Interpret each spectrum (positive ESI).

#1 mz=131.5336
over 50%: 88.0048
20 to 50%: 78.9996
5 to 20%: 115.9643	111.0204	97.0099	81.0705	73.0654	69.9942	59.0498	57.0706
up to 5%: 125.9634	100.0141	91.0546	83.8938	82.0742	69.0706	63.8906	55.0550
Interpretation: Not annotated. Retention time: 12.3 min.

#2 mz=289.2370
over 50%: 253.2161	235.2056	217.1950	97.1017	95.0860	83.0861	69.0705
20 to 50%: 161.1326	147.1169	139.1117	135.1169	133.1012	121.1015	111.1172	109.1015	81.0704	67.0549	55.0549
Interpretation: Likely formula C16H32O4 ([M+H]+, ion C16H33O4+). Class: Fatty Acyls. Estimated probability 1.00. Retention time: 11.4 min.
Peak assignments: 55.0549 = C4H7+; 67.0549 = C5H7+; 69.0705 = C5H9+; 81.0704 = C6H9+; 83.0861 = C6H11+; 95.0860 = C7H11+; 97.1017 = C7H13+; 109.1015 = C8H13+; 111.1172 = C8H15+; 121.1015 = C9H13+; 133.1012 = C10H13+; 135.1169 = C10H15+; 139.1117 = C9H15O+; 147.1169 = C11H15+; 217.1950 = C16H25+; 235.2056 = C16H27O+; 253.2161 = C16H29O2+
Ranked candidates for C16H32O4 [M+H]+: 10,16-dihydroxyhexadecanoic acid, O=C(O)CCCCCCCCC(O)CCCCCCO 0.13; 9,16-dihydroxy-palmitic acid, O=C(O)CCCCCCCC(O)CCCCCCCO 0.05; 11,16-dihydroxyhexadecanoic acid, O=C(O)CCCCCCCCCC(O)CCCCCO 0.03; none of these 0.79

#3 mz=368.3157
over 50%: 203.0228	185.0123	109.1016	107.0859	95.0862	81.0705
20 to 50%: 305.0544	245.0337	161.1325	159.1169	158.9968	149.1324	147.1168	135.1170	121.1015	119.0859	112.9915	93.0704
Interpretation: Tentative composition C22H42NO3+. The call may need more than this one scan. Estimated probability 0.61. Retention time: 12.2 min.
Peak assignments: 81.0705 = C6H9+; 93.0704 = C7H9+; 95.0862 = C7H11+; 107.0859 = C8H11+; 109.1016 = C8H13+; 119.0859 = C9H11+; 121.1015 = C9H13+; 135.1170 = C10H15+; 147.1168 = C11H15+; 149.1324 = C11H17+; 159.1169 = C12H15+; 161.1325 = C12H17+

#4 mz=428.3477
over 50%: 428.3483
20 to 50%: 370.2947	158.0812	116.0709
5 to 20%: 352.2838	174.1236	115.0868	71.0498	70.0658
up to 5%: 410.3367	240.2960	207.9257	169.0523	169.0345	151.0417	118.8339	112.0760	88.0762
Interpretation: Low-mass fragments fit 174.1236 C7H16N3O2+, 116.0709 C5H10NO2+, 115.0868 C5H11N2O+, 112.0760 C6H10NO+, 88.0762 C4H10NO+, 71.0498 C4H7O+, 70.0658 C4H8N+. Often a marker: 70.0658 (proline immonium); isomers are possible. Retention time: 11.5 min.

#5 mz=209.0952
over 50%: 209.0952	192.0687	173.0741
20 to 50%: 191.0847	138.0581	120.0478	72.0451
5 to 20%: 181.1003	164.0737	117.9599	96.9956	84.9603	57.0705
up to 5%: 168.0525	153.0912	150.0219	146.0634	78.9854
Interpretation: Tentative composition C7H17N2O3S+. The call may need more than this one scan. Estimated probability 0.82. Retention time: 12.0 min.
Peak assignments: 57.0705 = C4H9+; 72.0451 = C3H6NO+; 78.9854 = CH3O2S+; 96.9956 = CH5O3S+; 120.0478 = C4H10NOS+; 138.0581 = C4H12NO2S+; 146.0634 = C6H12NOS+; 150.0219 = C4H8NO3S+; 164.0737 = C6H14NO2S+; 173.0741 = C7H13N2OS+; 181.1003 = C6H17N2O2S+; 191.0847 = C7H15N2O2S+; 192.0687 = C7H14NO3S+; 209.0952 = C7H17N2O3S+ precursor

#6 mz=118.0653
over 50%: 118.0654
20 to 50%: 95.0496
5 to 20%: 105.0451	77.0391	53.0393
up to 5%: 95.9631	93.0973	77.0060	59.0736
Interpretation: Tentative composition C8H8N+. Retention time: 12.3 min.

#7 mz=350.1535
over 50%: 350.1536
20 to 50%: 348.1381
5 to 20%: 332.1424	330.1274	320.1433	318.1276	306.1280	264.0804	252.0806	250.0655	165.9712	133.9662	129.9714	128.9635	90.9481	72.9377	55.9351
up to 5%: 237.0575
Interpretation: Tentative formulas, best first: C17H24N3O3S+, score 0.62. Top candidate: [M+H]+ of C17H23N3O3S. Assuming C17H24N3O3S+: main product ions: 332.1424 C17H22N3O2S+, 320.1433 C16H22N3O2S+, 318.1276 C16H20N3O2S+, 306.1280 C15H20N3O2S+, 264.0804 C12H14N3O2S+, 252.0806 C11H14N3O2S+, 250.0655 C11H12N3O2S+, 128.9635 C4HO3S+. Precursor loses CH2O to 320.1433, CH4O to 318.1276. Retention time: 11.9 min.

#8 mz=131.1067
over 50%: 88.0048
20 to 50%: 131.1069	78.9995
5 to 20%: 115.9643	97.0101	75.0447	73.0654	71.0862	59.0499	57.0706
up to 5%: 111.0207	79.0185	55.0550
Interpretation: Likely formula C7H14O2 ([M+H]+, ion C7H15O2+). Much of the strong signal is not assigned to this ion. Retention time: 12.1 min.

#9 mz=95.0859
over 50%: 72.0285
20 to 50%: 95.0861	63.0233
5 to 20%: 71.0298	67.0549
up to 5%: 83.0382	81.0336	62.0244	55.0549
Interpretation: Precursor loses C2H4 to 67.0549. Low-mass fragments fit 67.0549 C5H7+. Retention time: 11.9 min.

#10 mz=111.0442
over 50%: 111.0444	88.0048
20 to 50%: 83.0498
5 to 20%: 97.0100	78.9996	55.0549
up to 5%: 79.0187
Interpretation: Likely formula C6H6O2 ([M+H]+, ion C6H7O2+). Retention time: 12.3 min.

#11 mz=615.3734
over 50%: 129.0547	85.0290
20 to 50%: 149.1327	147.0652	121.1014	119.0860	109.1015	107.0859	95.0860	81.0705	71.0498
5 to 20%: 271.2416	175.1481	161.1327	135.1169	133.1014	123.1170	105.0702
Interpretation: Likely formula C32H54O11 ([M+H]+, ion C32H55O11+). Class: Prenol lipids. Estimated probability 0.82. Retention time: 12.3 min.
Peak assignments: 71.0498 = C4H7O+; 81.0705 = C6H9+; 85.0290 = C4H5O2+; 95.0860 = C7H11+; 105.0702 = C8H9+; 107.0859 = C8H11+; 109.1015 = C8H13+; 119.0860 = C9H11+; 121.1014 = C9H13+; 123.1170 = C9H15+; 129.0547 = C6H9O3+; 133.1014 = C10H13+; 135.1169 = C10H15+; 147.0652 = C6H11O4+; 149.1327 = C11H17+; 161.1327 = C12H17+; 175.1481 = C13H19+

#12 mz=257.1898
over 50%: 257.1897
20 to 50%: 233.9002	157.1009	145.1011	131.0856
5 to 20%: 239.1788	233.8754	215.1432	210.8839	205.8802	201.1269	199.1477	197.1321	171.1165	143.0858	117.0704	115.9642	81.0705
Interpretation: Composition C18H25O+; not identified further. Estimated probability 0.95. Retention time: 11.5 min.
Peak assignments: 81.0705 = C6H9+; 117.0704 = C9H9+; 131.0856 = C10H11+; 143.0858 = C11H11+; 145.1011 = C11H13+; 157.1009 = C12H13+; 171.1165 = C13H15+; 197.1321 = C15H17+; 215.1432 = C15H19O+; 257.1897 = C18H25O+ precursor
Ranked candidates: CC(C)c1ccc2c(c1)CCC1C(=O)CCCC21C as [M+H]+ 0.04; CC(=O)c1c2c(cc3c1CCC3(C)C)C(C)(C)CC2 as [M+H]+ 0.04; Cc1ccc2c(c1)CCC1C2(C)CC(O)C(O)C1(C)C as [M+H-H2O]+ 0.03; none of these 0.89

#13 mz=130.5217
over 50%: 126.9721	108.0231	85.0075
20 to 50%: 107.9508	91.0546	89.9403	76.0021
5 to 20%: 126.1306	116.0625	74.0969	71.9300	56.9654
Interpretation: No confident match or formula. Retention time: 11.7 min.

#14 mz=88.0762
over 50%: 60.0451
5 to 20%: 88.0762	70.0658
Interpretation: Precursor loses H2O to 70.0658, C2H4 to 60.0451. Low-mass fragments fit 70.0658 C4H8N+, 60.0451 C2H6NO+. Retention time: 12.0 min.

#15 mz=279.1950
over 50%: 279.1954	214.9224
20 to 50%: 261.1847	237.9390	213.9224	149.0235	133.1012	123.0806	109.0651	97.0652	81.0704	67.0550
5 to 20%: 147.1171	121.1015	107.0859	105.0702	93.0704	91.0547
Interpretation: Composition C17H27O3+; not identified further. Estimated probability 1.00. Retention time: 11.7 min.
Peak assignments: 67.0550 = C5H7+; 81.0704 = C6H9+; 91.0547 = C7H7+; 93.0704 = C7H9+; 97.0652 = C6H9O+; 105.0702 = C8H9+; 107.0859 = C8H11+; 109.0651 = C7H9O+; 121.1015 = C9H13+; 123.0806 = C8H11O+; 133.1012 = C10H13+; 147.1171 = C11H15+; 261.1847 = C17H25O2+; 279.1954 = C17H27O3+ precursor

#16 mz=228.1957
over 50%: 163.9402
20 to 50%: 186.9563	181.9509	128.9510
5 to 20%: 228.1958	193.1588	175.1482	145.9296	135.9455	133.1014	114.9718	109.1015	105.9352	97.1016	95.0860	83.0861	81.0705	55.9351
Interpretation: Reads as inorganic or metal-containing ion. Estimated probability 0.80. Retention time: 12.1 min.

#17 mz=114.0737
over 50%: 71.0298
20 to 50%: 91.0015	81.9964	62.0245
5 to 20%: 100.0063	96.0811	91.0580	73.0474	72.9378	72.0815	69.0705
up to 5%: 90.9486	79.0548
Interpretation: No annotation. Retention time: 11.8 min.

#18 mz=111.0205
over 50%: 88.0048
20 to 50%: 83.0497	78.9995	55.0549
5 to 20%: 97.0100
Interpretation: Unassigned. Retention time: 12.3 min.

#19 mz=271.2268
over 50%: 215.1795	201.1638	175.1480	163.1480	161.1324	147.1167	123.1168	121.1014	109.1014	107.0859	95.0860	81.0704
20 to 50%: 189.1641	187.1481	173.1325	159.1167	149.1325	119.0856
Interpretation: Composition C16H31O3+; not identified further. Estimated probability 0.98. Retention time: 11.6 min.
Peak assignments: 81.0704 = C6H9+; 95.0860 = C7H11+; 107.0859 = C8H11+; 109.1014 = C8H13+; 119.0856 = C9H11+; 121.1014 = C9H13+; 123.1168 = C9H15+; 147.1167 = C11H15+; 149.1325 = C11H17+; 173.1325 = C13H17+; 175.1480 = C13H19+; 187.1481 = C14H19+; 189.1641 = C14H21+; 201.1638 = C15H21+

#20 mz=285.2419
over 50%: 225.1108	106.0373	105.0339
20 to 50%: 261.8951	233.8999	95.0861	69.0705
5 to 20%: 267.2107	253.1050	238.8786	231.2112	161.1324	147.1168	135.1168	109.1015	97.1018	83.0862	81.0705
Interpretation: Composition C17H33O3+; not identified further. Retention time: 11.9 min.

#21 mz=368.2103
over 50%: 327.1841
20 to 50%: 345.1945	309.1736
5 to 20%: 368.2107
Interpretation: Tentative formulas, best first: C16H34NO6S+, score 0.35. Retention time: 11.5 min.

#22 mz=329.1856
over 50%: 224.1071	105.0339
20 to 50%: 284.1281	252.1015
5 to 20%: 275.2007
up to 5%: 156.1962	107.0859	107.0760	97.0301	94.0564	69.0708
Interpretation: Likely formula C19H24N2O3 ([M+H]+, ion C19H25N2O3+). Estimated probability 0.84. Retention time: 11.9 min.
Peak assignments: 105.0339 = C7H5O+; 107.0859 = C8H11+; 224.1071 = C15H14NO+; 284.1281 = C17H18NO3+

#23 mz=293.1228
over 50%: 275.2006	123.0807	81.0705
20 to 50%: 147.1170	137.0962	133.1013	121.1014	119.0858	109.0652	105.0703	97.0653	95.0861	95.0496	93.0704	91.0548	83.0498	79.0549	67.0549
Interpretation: Low-mass fragments fit 123.0807 C8H11O+, 121.1014 C9H13+, 119.0858 C9H11+, 109.0652 C7H9O+, 105.0703 C8H9+, 97.0653 C6H9O+, 95.0861 C7H11+, 95.0496 C6H7O+, 93.0704 C7H9+, 91.0548 C7H7+, 83.0498 C5H7O+, 81.0705 C6H9+, 79.0549 C6H7+, 67.0549 C5H7+. Often a marker: 91.0548 (benzyl or tropylium); isomers are possible. Retention time: 12.3 min.

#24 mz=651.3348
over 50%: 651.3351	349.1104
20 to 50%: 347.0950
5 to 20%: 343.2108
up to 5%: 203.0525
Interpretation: Tentative formulas, best first: C32H52NaO12+, score 0.25. Retention time: 12.2 min.

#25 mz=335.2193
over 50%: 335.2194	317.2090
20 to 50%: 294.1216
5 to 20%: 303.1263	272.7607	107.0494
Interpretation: Tentative composition C18H32NaO4+. Estimated probability 0.89. Retention time: 11.9 min.
Peak assignments: 107.0494 = C7H7O+; 317.2090 = C18H30NaO3+; 335.2194 = C18H32NaO4+ precursor

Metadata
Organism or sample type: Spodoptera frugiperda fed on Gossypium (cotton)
Mass spectrometer: Q Exactive
Preparation in this study: C18 reversed-phase UPLC on a Thermo Q Exactive, positive polarity, data-dependent MS/MS.
This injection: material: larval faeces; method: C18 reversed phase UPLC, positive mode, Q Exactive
Study: Massive Cotton pos gutcontent faeces
MassIVE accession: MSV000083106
